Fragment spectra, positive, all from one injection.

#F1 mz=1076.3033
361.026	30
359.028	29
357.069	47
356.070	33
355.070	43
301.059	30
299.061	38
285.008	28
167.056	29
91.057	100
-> Not annotated. Eluted at 12.7 min.

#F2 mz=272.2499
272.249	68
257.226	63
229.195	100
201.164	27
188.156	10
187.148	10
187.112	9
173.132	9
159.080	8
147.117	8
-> Unassigned. Eluted at 11.5 min.

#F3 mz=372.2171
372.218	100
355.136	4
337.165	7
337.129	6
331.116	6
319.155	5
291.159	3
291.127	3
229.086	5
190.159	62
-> Ion formula probably C22H30NO4+. Eluted at 5.2 min.

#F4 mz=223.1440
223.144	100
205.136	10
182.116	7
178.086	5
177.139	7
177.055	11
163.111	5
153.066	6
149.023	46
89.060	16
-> Losses from the precursor: C2H7N to 178.086, CH2O2 to 177.139. Ion formula probably C12H19N2O2+. Eluted at 3.2 min.

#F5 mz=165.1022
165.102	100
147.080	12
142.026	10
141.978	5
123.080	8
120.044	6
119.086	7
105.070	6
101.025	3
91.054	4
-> Losses from the precursor: C2H7N to 120.044. Ion C9H13N2O+, likely [M+H]+ of C9H12N2O; structure open. Eluted at 4.6 min.

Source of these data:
Source given for the study: environmental samples
MS platform: Q Exactive
Extract: solid phase extraction (PPL), methanol
Material: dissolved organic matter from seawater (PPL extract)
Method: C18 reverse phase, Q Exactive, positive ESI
Project: Lab ETNP 2017 and 2018
Repository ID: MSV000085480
